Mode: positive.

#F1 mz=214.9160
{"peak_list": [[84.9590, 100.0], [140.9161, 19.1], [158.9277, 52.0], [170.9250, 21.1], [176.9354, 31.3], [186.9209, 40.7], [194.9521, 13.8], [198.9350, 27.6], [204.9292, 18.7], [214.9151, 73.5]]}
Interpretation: Reads as inorganic or metal-containing ion. Estimated probability 0.80. Observed at 0.2 min.

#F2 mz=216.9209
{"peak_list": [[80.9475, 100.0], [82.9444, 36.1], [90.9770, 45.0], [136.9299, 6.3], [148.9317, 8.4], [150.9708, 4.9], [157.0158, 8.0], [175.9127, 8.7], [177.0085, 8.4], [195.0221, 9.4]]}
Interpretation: Likely salt cluster ion: C2O2ClF3Na3+. Estimated probability 0.97. Observed at 0.2 min.

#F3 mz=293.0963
{"peak_list": [[114.0552, 1.2], [132.0646, 28.3, "C5H10NO3+"], [133.0690, 2.1], [160.0591, 100.0, "C6H10NO4+ from *CCN(CC(=O)O)CC(=O)O"], [161.0629, 8.2], [247.0915, 4.9, "C9H15N2O6+"], [293.0974, 39.1, "C10H17N2O8+ precursor"]]}
Interpretation: [M+H]+ of C10H16N2O8, probably EDTA, O=C(O)CN(CCN(CC(=O)O)CC(=O)O)CC(=O)O. Likely class: Carboxylic acids and derivatives. Estimated probability 0.80. Observed at 0.3 min.
Candidates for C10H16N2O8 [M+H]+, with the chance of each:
  80% EDTA, O=C(O)CN(CCN(CC(=O)O)CC(=O)O)CC(=O)O
  20% other

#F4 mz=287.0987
{"peak_list": [[107.0754, 5.6], [132.0079, 5.1], [151.0433, 8.1], [152.0296, 14.2, "C5H7NNaO3+"], [169.0556, 7.8], [235.0493, 4.3], [270.0719, 8.3, "C13H13NNaO4+"], [287.0974, 100.0, "C13H16N2NaO4+ precursor"]]}
Interpretation: Ion C13H16N2NaO4+, likely [M+Na]+ of C13H16N2O4; structure open. Likely class: Carboxylic acids and derivatives. Estimated probability 0.86. Observed at 2.2 min.
Candidates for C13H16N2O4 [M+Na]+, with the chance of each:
  30% Phenylacetylglutamine, NC(=O)CCC(NC(=O)Cc1ccccc1)C(=O)O
  70% other

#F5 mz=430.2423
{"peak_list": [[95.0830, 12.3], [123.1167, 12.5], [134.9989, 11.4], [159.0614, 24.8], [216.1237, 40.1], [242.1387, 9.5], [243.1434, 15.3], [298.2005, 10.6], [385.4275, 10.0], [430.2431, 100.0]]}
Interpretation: The ion is C21H36NO8+. This scan alone may not settle the call. Observed at 2.7 min.

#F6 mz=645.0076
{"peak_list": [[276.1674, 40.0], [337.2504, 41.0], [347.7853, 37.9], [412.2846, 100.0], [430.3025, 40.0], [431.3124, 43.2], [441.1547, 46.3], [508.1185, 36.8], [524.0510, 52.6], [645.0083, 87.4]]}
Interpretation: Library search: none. Formula: undetermined. Observed at 2.9 min.

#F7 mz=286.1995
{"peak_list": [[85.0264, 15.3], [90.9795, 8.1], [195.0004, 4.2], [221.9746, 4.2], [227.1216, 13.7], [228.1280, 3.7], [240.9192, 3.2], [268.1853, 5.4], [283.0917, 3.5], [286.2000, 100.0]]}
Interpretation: Best ion formula, uncertain: C15H28NO4+. Observed at 2.9 min.

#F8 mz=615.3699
{"peak_list": [[210.1167, 12.0], [300.2513, 16.8], [323.2758, 15.1], [385.3067, 100.0, "C26H41O2+"], [386.3106, 34.4], [387.3174, 12.0], [404.3224, 11.7], [414.2909, 16.5], [562.3682, 15.4], [580.3633, 14.0]]}
Interpretation: Ion C32H55O11+, likely [M+H]+ of C32H54O11; structure open. Estimated probability 0.74. Observed at 3.4 min.
Candidates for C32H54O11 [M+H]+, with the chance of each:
  11% CC(O)C(O)CCC(C)C1CCC2C3C(O)CC4CC(OC5OC(C(=O)O)C(O)C(O)C5O)CCC4(C)C3CC(O)C12C (in silico)
  89% other

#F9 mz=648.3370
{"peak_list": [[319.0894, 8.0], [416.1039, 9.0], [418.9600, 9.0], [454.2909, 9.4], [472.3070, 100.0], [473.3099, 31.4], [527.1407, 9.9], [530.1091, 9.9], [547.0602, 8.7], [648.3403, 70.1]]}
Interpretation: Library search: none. Tentative formulas, best first: C34H50NO11+ (49% of fragment height). Losses from the precursor: C6H8O6 to 472.3070. Observed at 3.4 min.

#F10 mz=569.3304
{"peak_list": [[175.0353, 12.2], [207.1366, 12.2, "C13H19O2+"], [222.1155, 11.2], [276.1961, 12.2], [341.2793, 10.9, "C24H37O+"], [357.2799, 100.0, "C24H37O2+"], [358.2804, 31.2], [393.8016, 13.2], [515.3085, 11.8], [518.6031, 12.5]]}
Interpretation: Best ion formula, uncertain: C30H49O10+. Estimated probability 0.77. Observed at 3.7 min.
Candidates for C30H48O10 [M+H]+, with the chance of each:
  14% hyodeoxycholate 6-O-(beta-glucuronate), CC(CCC(=O)O)C1CCC2C3CC(OC4OC(C(=O)O)C(O)C(O)C4O)C4CC(O)CCC4(C)C3CCC12C
  86% other

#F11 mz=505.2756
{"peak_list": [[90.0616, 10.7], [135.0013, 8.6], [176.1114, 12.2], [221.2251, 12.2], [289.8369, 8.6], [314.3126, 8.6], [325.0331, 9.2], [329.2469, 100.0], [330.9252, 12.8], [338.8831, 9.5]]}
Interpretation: Ion C26H42NaO8+, likely [M+Na]+ of C26H42O8; structure open. This scan alone may not settle the call. Estimated probability 0.89. Observed at 3.9 min.

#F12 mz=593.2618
{"peak_list": [[209.0184, 8.0], [249.0867, 9.6], [294.1577, 7.0], [308.1235, 100.0], [309.1283, 28.5], [309.2022, 16.0], [326.1356, 25.9], [328.1478, 8.2, "C17H23NNaO4+"], [391.9794, 7.0], [497.3667, 8.4]]}
Interpretation: The ion is C34H38N2NaO6+. This scan alone may not settle the call. Estimated probability 0.94. Observed at 3.9 min.

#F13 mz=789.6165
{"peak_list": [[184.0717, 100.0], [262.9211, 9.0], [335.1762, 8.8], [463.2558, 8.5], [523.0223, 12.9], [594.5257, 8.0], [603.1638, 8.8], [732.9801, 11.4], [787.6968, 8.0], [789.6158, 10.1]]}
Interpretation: A weak lead: PC 36:1, C44H86NO8P, [M+H]+. The selected precursor is its M+1 isotope peak. Estimated probability 0.63. Observed at 4.6 min.

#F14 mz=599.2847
{"peak_list": [[247.1795, 11.5, "C15H23N2O+"], [264.9247, 7.1], [313.1506, 100.0], [314.1531, 43.2], [450.3079, 10.5], [459.8889, 7.6], [531.6767, 8.1], [539.2744, 8.9], [555.2385, 7.3], [565.3168, 8.1]]}
Interpretation: Ion C34H39N4O6+, likely [M+H]+ of C34H38N4O6; structure open. This scan alone may not settle the call. Estimated probability 0.87. Observed at 4.7 min.
Candidates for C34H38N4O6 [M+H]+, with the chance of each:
  6% C=CC1=C(C)C(=O)NC1=Cc1[nH]c(C(C)c2[nH]c(C=C3NC(=O)C(C)=C3C=C)c(C)c2CCC(=O)O)c(CCC(=O)O)c1C
  4% C=CC1=C(C)C(=Cc2[nH]c(Cc3[nH]c(C=C4NC(=O)C(C)=C4C=C)c(C)c3CCC(=O)O)c(CCC(=O)OC)c2C)NC1=O
  4% C=CC1=C(C)C(=Cc2[nH]c(Cc3[nH]c(C=C4NC(=O)C(C)=C4C=C)c(C)c3CCC(=O)OC)c(CCC(=O)O)c2C)NC1=O
  3% C=CC1=C(C)C(=O)NC1=Cc1[nH]c(Cc2[nH]c(C=C3NC(=O)C(C)=C3C=C)c(C)c2CCC(=O)OC)c(CCC(=O)O)c1C
  83% other

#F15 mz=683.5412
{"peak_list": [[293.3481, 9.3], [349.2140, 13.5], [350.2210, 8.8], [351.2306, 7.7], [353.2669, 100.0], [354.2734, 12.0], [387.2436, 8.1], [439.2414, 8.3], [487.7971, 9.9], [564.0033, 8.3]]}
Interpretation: The ion is C38H76NaO8+. This scan alone may not settle the call. Estimated probability 0.92. Observed at 5.2 min.

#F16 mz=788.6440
{"peak_list": [[184.0720, 100.0, "C5H15NO4P+"], [185.0772, 9.2], [248.1691, 1.9], [335.0866, 2.5], [337.2645, 3.6], [491.3106, 1.8], [506.3532, 2.8], [641.3613, 2.1], [785.6457, 3.6], [786.5979, 5.3]]}
Interpretation: Likely the lipid PC O-37:1 (C45H90NO7P, [M+H]+). This scan alone may not settle the call. Estimated probability 0.81. Observed at 5.4 min.

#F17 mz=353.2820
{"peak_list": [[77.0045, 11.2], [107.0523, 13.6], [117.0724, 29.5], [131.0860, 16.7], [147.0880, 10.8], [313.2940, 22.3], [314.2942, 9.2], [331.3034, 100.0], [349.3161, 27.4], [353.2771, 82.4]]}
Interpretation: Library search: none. Formula: undetermined. Observed at 5.4 min.

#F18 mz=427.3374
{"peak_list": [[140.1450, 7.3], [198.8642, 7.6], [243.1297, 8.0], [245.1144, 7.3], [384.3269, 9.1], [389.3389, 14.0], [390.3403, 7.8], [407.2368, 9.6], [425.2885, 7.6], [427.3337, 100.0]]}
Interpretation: The ion is C23H48NaO5+. Another ion of the same compound would help confirm this. Observed at 5.5 min.

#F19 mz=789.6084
{"peak_list": [[124.9991, 2.2], [126.0093, 1.9], [184.0715, 100.0, "C5H15NO4P+"], [185.0770, 3.2], [476.4026, 2.1], [675.7834, 1.4], [785.6453, 2.5], [786.6121, 2.8], [787.5843, 2.1], [787.6586, 1.7]]}
Interpretation: Ion C43H86N2O8P+, likely [M+NH4]+ of C43H82NO8P; structure open. Estimated probability 0.87. Observed at 5.6 min.

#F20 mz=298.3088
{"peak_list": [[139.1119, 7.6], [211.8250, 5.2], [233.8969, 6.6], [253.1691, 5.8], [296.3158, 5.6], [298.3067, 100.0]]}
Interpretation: Best ion formula, uncertain: C19H40NO+. Observed at 5.7 min.

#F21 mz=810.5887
{"peak_list": [[124.9981, 10.0], [146.9829, 14.9, "C4H4O4P+"], [175.9545, 8.8], [184.0716, 100.0], [184.8819, 9.6], [385.2453, 8.6], [664.4535, 8.0], [751.5267, 9.4, "C41H77NaO8P+"], [752.5339, 8.0], [754.5330, 10.4, "C40H78NNaO8P+"]]}
Interpretation: Best ion formula, uncertain: C44H86NNaO8P+. Likely class: Glycerophospholipids. Another ion of the same compound would help confirm this. Estimated probability 0.87. Observed at 6.0 min.

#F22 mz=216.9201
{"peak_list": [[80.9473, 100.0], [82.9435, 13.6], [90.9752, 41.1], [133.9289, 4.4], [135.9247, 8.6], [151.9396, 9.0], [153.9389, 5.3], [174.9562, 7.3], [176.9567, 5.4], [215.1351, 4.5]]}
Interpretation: Likely salt cluster ion: C2O2ClF3Na3+. Estimated probability 0.97. Observed at 7.3 min.

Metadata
Organism or sample type: Homo sapiens
MS platform: maXis
Study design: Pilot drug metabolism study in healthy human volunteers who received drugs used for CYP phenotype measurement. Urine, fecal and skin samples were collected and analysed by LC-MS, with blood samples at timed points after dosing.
Project: DrugMetabolism
Tags: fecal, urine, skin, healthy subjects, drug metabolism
